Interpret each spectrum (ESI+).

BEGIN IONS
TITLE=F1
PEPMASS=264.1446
88.037 6
131.053 7
132.104 11
149.048 8
174.110 8
184.944 6
200.122 27
202.125 10
203.066 8
218.133 10
229.059 5
230.055 7
246.132 100 C11H20NO5+ loss of H2O
262.251 9
END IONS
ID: Ion C11H22NO6+, likely [M+H]+ of C11H21NO6; structure open. Class: Carboxylic acids and derivatives. A better scan would help confirm this. It comes off at 46 s.
Ranked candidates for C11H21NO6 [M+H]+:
- CC(C)CC(NCC(=O)C(O)C(O)CO)C(=O)O 17%
- CC(C)CC(NCC1(O)OCC(O)C1O)C(=O)O (in silico) 5%
- not listed 78%

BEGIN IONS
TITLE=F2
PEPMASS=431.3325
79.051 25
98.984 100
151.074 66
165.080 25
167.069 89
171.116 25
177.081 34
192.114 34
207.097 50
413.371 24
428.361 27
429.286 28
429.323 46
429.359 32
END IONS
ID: No confident match or formula. It comes off at 506 s.

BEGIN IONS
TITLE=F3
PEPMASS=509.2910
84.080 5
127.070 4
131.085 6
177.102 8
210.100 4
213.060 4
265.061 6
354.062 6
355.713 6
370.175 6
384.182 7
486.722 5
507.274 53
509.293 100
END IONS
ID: Small ions: 131.085 C10H11+, 84.080 C5H10N+. It comes off at 197 s.

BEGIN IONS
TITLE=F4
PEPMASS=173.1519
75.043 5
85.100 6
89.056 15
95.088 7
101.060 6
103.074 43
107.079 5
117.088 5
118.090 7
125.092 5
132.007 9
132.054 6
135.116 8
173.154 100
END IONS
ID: Losses from the precursor: C4H8 to 117.088. Small ions: 85.100 C6H13+, 75.043 C3H7O2+. It comes off at 335 s.

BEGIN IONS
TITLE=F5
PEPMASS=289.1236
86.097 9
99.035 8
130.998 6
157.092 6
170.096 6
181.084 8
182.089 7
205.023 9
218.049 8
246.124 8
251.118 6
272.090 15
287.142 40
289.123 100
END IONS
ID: Small ions: 86.097 C5H12N+. Commonly read as 86.097 (leucine or isoleucine immonium), though other structures fit. It comes off at 160 s.

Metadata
Organism: Homo sapiens
Mass spectrometer: maXis
Preparation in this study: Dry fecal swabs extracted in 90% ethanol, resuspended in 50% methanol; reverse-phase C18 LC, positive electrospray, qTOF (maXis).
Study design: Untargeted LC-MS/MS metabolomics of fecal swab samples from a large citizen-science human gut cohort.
Clinical group: unhealthy (not otherwise specified)
Material: feces
Extract: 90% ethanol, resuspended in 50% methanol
Data set: AmericanGut3K dataset
